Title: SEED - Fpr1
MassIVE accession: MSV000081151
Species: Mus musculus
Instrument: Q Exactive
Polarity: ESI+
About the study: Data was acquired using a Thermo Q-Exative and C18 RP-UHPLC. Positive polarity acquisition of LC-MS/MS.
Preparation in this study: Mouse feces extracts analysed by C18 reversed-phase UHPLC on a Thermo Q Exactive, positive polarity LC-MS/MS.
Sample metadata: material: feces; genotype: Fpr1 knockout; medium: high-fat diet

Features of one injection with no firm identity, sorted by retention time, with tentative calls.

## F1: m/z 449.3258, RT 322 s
69.0701,3.3
81.0700,5.7 C6H9+
95.0855,12.7 C7H11+
107.0853,4.0
109.1015,9.3 C8H13+
119.0855,3.2
123.1169,4.6 C9H15+
133.1013,4.3 C10H13+
135.0804,55.4 C9H11O+
135.1167,3.0
145.1013,4.2 C11H13+
147.1164,3.0
149.0961,3.8
161.0965,19.1 C11H13O+
161.1327,2.9
175.1117,100.0 C12H15O+
185.1332,3.3
189.1271,33.7 C13H17O+
271.2069,5.5 C19H27O+ loss of C8H18O4
316.9489,3.3
395.2950,11.0 C27H39O2+ loss of 3 H2O
413.3022,20.1
Call: Best ion formula, uncertain: C27H45O5+. Confidence 0.76.

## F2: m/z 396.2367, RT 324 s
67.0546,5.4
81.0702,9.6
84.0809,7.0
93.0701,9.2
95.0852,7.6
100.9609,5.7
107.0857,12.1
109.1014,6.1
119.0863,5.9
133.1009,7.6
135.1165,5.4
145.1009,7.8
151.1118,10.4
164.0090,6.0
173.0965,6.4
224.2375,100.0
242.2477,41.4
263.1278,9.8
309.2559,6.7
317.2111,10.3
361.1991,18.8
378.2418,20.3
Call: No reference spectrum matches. Formula candidates: C21H34NO6+, score 0.42. Mass differences fit H2O + NH3 to 361.1991. Fragments with one fitting formula: 151.1118 C10H15O+, 145.1009 C11H13+, 135.1165 C10H15+, 133.1009 C10H13+, 119.0863 C9H11+, 109.1014 C8H13+, 107.0857 C8H11+, 95.0852 C7H11+, 93.0701 C7H9+, 84.0809 C5H10N+, 81.0702 C6H9+, 67.0546 C5H7+.

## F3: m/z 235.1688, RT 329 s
55.9684,2.7
56.9652,3.2
57.0705,15.8 C4H9+ loss of C11H14O2
71.0737,3.1
126.0546,6.4
152.9470,5.7
167.0704,4.6
179.1067,13.8 C11H15O2+ loss of C4H8
193.9298,4.3
207.0520,3.6
217.1588,72.2 C15H21O+ loss of H2O
235.1690,100.0 C15H23O2+ precursor
Call: Ion formula C15H23O2+; adduct and structure open. This scan alone may not settle the call. Confidence 0.95.

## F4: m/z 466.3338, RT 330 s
75.0266,100.0 C3H7S+
92.0528,32.3 C3H10NS+
95.0856,6.0 C7H11+
107.0855,4.4 C8H11+
119.0855,5.8 C9H11+
121.1015,10.4 C9H13+
133.1016,3.9
135.1172,11.2 C10H15+
147.1167,5.9 C11H15+
161.1324,5.0 C12H17+
174.0952,5.4 C8H16NOS+
213.1637,4.2 C16H21+
215.1790,4.9 C16H23+
225.1650,3.3
321.2596,5.6 C21H37S+ loss of C6H11NO3
334.2208,3.6
339.2692,10.8 C24H35O+ loss of C3H13NO2S
400.3175,3.8
430.3142,38.0 C27H44NOS+ loss of 2 H2O
431.3171,3.4
448.3247,55.6 C27H46NO2S+ loss of H2O
449.3246,4.6
Call: [M+H]+ of C27H47NO3S; a weak lead is CSCCNC(=O)CCC(C)C1CCC2C3CCC4CC(O)CCC4(C)C3CC(O)C12C or something close to it. Class: Steroids and steroid derivatives. Confidence 0.52.
Possible structures for C27H47NO3S [M+H]+ (probability): CSCCNC(=O)CCC(C)C1CCC2C3CCC4CC(O)CCC4(C)C3CC(O)C12C, p=43%; CSCCNC(=O)CCC(C)C1CCC2C3C(O)CC4CC(O)CCC4(C)C3CCC12C, p=19%; not listed, p=38%

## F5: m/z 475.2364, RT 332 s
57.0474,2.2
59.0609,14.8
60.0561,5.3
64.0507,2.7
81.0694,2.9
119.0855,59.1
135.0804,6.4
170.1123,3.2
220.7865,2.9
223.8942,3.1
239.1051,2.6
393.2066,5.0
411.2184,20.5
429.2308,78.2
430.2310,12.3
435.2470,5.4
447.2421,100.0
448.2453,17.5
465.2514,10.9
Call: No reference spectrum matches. Formula candidates: C32H31N2O2+, score 0.46. Mass differences fit CO to 447.2421, CH2O2 to 429.2308. Fragments with one fitting formula: 135.0804 C9H11O+, 119.0855 C9H11+, 59.0609 C2H7N2+.

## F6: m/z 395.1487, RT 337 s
67.0545,4.2 C5H7+
69.0702,5.6 C5H9+
81.0700,8.6 C6H9+
85.0285,21.3 C4H5O2+
93.0700,5.2 C7H9+
107.0491,96.6 C7H7O+
141.8165,5.2
153.0545,55.1 C8H9O3+
163.1295,5.1
174.1842,4.6
177.0546,21.4 C10H9O3+
183.0647,10.5 C9H11O4+
195.0652,100.0 C10H11O4+
207.0658,6.5 C11H11O4+ loss of C12H12O2
209.8150,4.4
289.1065,29.8 C16H17O5+ loss of C7H6O
301.1060,64.2 C17H17O5+ loss of C6H6O
308.8049,4.6
324.3714,5.2
325.8740,5.8
Call: Tentatively COc1cc(O)c(Cc2ccccc2O)c(O)c1C(=O)CCc1ccc(O)cc1 (C23H22O6, [M+H]+). Class: Diarylheptanoids. Confidence 0.57.
Possible structures for C23H22O6 [M+H]+ (probability): COc1cc(O)c(Cc2ccccc2O)c(O)c1C(=O)CCc1ccc(O)cc1, p=57%; not listed, p=43%

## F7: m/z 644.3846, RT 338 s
57.0339,2.0
57.0705,10.7 C4H9+
69.0703,4.7 C5H9+
71.0860,11.2 C5H11+
81.0701,8.3 C6H9+
85.0284,15.7 C4H5O2+
85.1013,7.4 C6H13+
95.0856,10.8 C7H11+
97.1012,2.5
109.1012,8.2 C8H13+
123.1168,7.2 C9H15+
127.0392,6.9 C6H7O3+
145.0495,9.0 C6H9O4+
211.2056,26.4 C14H27O+
271.1935,2.3
285.2419,100.0 C17H33O3+
286.2462,4.2
303.2523,22.5 C17H35O4+
332.8092,2.4
Call: Best ion formula, uncertain: C29H58NO14+.

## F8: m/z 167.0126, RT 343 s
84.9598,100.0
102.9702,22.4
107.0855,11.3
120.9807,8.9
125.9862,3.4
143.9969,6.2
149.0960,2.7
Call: Likely inorganic or metal-containing ion. Confidence 0.80.

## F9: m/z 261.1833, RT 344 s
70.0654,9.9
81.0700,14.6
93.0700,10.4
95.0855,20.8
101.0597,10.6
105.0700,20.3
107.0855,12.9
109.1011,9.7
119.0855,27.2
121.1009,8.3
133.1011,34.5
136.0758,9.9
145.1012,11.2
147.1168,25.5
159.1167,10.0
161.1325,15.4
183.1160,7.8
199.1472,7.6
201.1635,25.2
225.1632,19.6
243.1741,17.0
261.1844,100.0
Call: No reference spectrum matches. No confident formula. Mass differences fit 2 H2O to 225.1632, C2H4O2 to 201.1635. Fragments with one fitting formula: 161.1325 C12H17+, 159.1167 C12H15+, 147.1168 C11H15+, 145.1012 C11H13+, 133.1011 C10H13+, 121.1009 C9H13+, 119.0855 C9H11+, 109.1011 C8H13+, 107.0855 C8H11+, 105.0700 C8H9+, 101.0597 C5H9O2+, 95.0855 C7H11+, 93.0700 C7H9+, 81.0700 C6H9+, 70.0654 C4H8N+. Often a marker: 70.0654 (proline immonium); isomers are possible.

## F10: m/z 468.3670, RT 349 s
93.0696,3.7
95.0856,6.2 C7H11+
97.1011,3.7
105.0700,4.2 C8H9+
107.0849,4.3 C8H11+
109.1008,3.6
121.1013,5.0 C9H13+
133.1014,5.8 C10H13+
135.1171,6.6 C10H15+
145.1012,5.7 C11H13+
147.1176,5.0 C11H15+
159.1168,11.4 C12H15+
161.1326,12.6 C12H17+
173.1325,4.7 C13H17+
213.1632,5.3 C16H21+
227.1799,4.4 C17H23+
255.2104,3.7
397.3100,100.0 C27H41O2+ loss of H9NO3
398.3141,13.8
415.3235,55.0
416.3237,6.0
433.2931,4.2
Call: Tentatively trihydroxycholestanoic acid, CC(CCCC(C)C1CCC2C3C(O)CC4CC(O)CCC4(C)C3CC(O)C12C)C(=O)O (C27H46O5, [M+NH4]+). Class: Steroids and steroid derivatives. Confidence 0.68.
Possible structures for C27H46O5 [M+NH4]+ (probability): trihydroxycholestanoic acid, CC(CCCC(C)C1CCC2C3C(O)CC4CC(O)CCC4(C)C3CC(O)C12C)C(=O)O, p=68%; CC(CCCC(C)C1CC(O)C2C3C(O)CC4CC(O)CCC4(C)C3CCC12C)C(=O)O, p=3%; not listed, p=29%

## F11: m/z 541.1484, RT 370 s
52.0010,3.8
53.9649,3.8
54.0269,4.2
80.9477,5.0
116.0111,4.7
165.0182,100.0 C8H5O4+
169.9140,4.2
183.0289,84.6 C8H7O5+
269.0803,75.0 C16H13O4+
272.0964,4.9
285.0747,75.7 C16H13O5+
286.0782,7.6
339.2683,4.8
438.2591,4.7
528.7117,5.5
Call: C31H25O9+; most likely C31H24O9 as [M+H]+. No structure assigned. Confidence 0.85.

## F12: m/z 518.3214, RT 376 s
86.0965,7.1 C5H12N+
104.1070,100.0 C5H14NO+
146.9818,13.1 C2H5NaO4P+
147.1164,3.5
176.1301,3.3
223.9750,4.9
274.7994,4.1
319.3062,3.4
393.2786,3.7
459.2486,38.0 C21H41NaO7P+ loss of C3H9N
Call: Probably LPC 16:0, C24H50NO7P, as [M+Na]+. Confidence 0.72.

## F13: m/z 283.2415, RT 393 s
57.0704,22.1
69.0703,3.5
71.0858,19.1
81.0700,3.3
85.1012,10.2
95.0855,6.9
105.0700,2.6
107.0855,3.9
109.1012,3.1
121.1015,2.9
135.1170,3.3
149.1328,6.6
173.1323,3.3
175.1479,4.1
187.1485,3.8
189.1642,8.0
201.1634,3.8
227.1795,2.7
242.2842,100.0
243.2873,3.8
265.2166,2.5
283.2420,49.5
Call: Ion formula C21H31+; adduct and structure open. Another ion of the same compound would help confirm this.

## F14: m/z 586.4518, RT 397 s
54.9240,3.8
57.0703,21.8 C4H9+
66.0094,3.7
71.0857,26.5 C5H11+
72.0064,4.6
85.1011,11.0 C6H13+
87.0444,4.2 C4H7O2+
89.0598,100.0 C4H9O2+
117.0905,4.7 C6H13O2+
119.9612,4.8
133.0858,44.5 C6H13O3+
177.1124,7.8 C8H17O4+
272.0796,4.9
336.2697,4.9
447.3399,6.0
470.3945,4.9
Call: [M+NH4]+ of C29H60O10; a weak lead is CCCCCCCCCCCOCCOCCOCCOCCOCCOCCOCCOCCOCCO or something close to it. Class: Organooxygen compounds. Confidence 0.52.
Possible structures for C29H60O10 [M+NH4]+ (probability): CCCCCCCCCCCOCCOCCOCCOCCOCCOCCOCCOCCOCCO, p=52%; not listed, p=48%

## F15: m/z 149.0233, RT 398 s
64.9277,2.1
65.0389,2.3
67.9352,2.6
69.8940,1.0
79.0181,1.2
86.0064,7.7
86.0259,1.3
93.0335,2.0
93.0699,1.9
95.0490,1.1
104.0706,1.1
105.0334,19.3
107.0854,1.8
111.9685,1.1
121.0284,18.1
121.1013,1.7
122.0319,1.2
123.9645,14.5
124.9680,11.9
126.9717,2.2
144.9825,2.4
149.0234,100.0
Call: Ion formula C8H5O3+; adduct and structure open.

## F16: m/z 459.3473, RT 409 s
57.0705,7.6 C4H9+
71.0858,22.8 C5H11+
89.0597,24.4
90.0306,5.2
95.0857,10.3 C7H11+
107.0854,5.2 C8H11+
109.1012,5.5 C8H13+
119.0853,7.7 C9H11+
121.0647,10.7 C8H9O+
133.0858,9.1
149.0966,9.7 C10H13O+
165.0913,100.0 C10H13O2+
179.8129,5.3
283.2627,7.7 C18H35O2+ loss of C11H12O2
315.1794,8.4
441.3322,6.9
Call: C29H47O4+; most likely C29H46O4 as [M+H]+. No structure assigned. Class: Prenol lipids. Confidence 0.82.

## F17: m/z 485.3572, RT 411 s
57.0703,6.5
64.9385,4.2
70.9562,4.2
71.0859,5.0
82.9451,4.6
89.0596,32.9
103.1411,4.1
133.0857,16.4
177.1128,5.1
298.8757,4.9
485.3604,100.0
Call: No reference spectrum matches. Formula candidates: C26H49N2O6+, score 0.18. Fragments with one fitting formula: 89.0596 C4H9O2+, 71.0859 C5H11+, 57.0703 C4H9+. Often a marker: 89.0596 (polyethylene glycol unit); isomers are possible.

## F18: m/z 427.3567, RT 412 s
149.0961,100.0 C10H13O+
150.0996,5.6
151.0753,19.2 C9H11O2+
165.0909,5.4 C10H13O2+
191.1062,4.4 C12H15O2+
205.1220,3.5
324.3260,12.7
Call: C29H47O2+; most likely C29H46O2 as [M+H]+. No structure assigned. Class: Prenol lipids. Confidence 0.83.
Possible structures for C29H46O2 [M+H]+ (probability): CC(C)=CCCC(C)=CCCC(C)CCCC1(C)CCc2c(C)c(O)c(C)c(C)c2O1, p=43%; CC(C)=CCCC(C)=CCCC(C)=CCCC(C)CCc1c(C)c(O)c(C)c(C)c1O, p=11%; not listed, p=46%

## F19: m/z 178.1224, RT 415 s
58.0656,20.4 C3H8N+ loss of C8H8O
59.0733,1.0
85.0769,1.0
88.0216,4.0
91.0541,12.0 C7H7+ loss of C4H9NO
102.9473,1.0
112.9670,1.3
119.0491,42.9 C8H7O+ loss of C3H9N
120.0528,1.0
128.9505,4.0
129.8686,1.1
142.9668,1.0
145.0370,0.9
146.9620,1.1
155.9747,6.9
178.1226,100.0 C11H16NO+ precursor
Call: C11H16NO+; most likely C11H16NO as [M]+. No structure assigned. This scan alone may not settle the call. Confidence 0.82.
Possible structures for C11H16NO [M]+ (probability): (2-formylphenyl)methyl-trimethylazanium, C[N+](C)(C)Cc1ccccc1C=O, p=31%; trimethyl(phenacyl)azanium, C[N+](C)(C)CC(=O)c1ccccc1, p=12%; (3-formylphenyl)methyl-trimethylazanium, C[N+](C)(C)Cc1cccc(C=O)c1, p=11%; (4-formylphenyl)methyl-trimethylazanium, C[N+](C)(C)Cc1ccc(C=O)cc1, p=9%; not listed, p=37%

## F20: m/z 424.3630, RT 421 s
57.0703,26.4 C4H9+
71.0857,26.2 C5H11+
73.0650,3.4
80.9479,5.6
85.1013,18.1 C6H13+
89.0597,100.0
90.9767,21.3
112.9998,8.8
133.0859,45.6
151.0961,2.9
165.0910,2.2
169.0257,20.9
177.1118,8.5
220.9338,11.6
239.1488,18.5 C10H23O6+ loss of C12H27N
288.9206,2.1
313.2728,8.1 C19H37O3+ loss of C3H13NO3
407.3371,20.2 C22H47O6+ loss of NH3
408.3419,2.3
Call: [M+NH4]+ of C22H46O6; a weak lead is Laureth-5, CCCCCCCCCCCCOCCOCCOCCOCCOCCO or something close to it. Class: Organooxygen compounds. Confidence 0.60.
Possible structures for C22H46O6 [M+NH4]+ (probability): Laureth-5, CCCCCCCCCCCCOCCOCCOCCOCCOCCO, p=60%; CCCCCC(C)CCCCCOCCOCCOCCOCCOCCO, p=7%; CCCCCCCCC(C)CCOCCOCCOCCOCCOCCO, p=6%; CCCCCCC(C)CCCCOCCOCCOCCOCCOCCO, p=3%; not listed, p=24%

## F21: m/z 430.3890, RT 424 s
69.0703,2.1
71.0858,2.7
90.9766,13.0
158.9639,6.8
165.0910,32.1 C10H13O2+
166.0945,5.3
226.9513,5.4
311.2936,100.0 C20H39O2+ loss of C5H13NO2
312.2969,10.4
430.3872,24.5 C25H52NO4+ precursor
Call: [M]+ of C25H52NO4; a weak lead is bis(2-hydroxyethyl)-methyl-(2-octadecanoyloxyethyl)azanium, CCCCCCCCCCCCCCCCCC(=O)OCC[N+](C)(CCO)CCO or something close to it. Confidence 0.57.
Possible structures (probability): bis(2-hydroxyethyl)-methyl-(2-octadecanoyloxyethyl)azanium, CCCCCCCCCCCCCCCCCC(=O)OCC[N+](C)(CCO)CCO as [M]+, p=57%; 2-(2-prop-2-enoxyethoxy)ethyl octadecanoate, C=CCOCCOCCOC(=O)CCCCCCCCCCCCCCCCC as [M+NH4]+, p=4%; 2-[2-[2-(methylamino)ethoxy]ethoxy]ethyl octadecanoate, CCCCCCCCCCCCCCCCCC(=O)OCCOCCOCCNC as [M+H]+, p=3%; not listed, p=36%

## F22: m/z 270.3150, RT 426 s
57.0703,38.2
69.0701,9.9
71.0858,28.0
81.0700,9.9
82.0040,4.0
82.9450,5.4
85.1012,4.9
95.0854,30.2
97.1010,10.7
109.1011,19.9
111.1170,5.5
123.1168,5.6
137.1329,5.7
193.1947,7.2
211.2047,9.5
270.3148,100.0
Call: Ion formula C18H40N+; adduct and structure open.
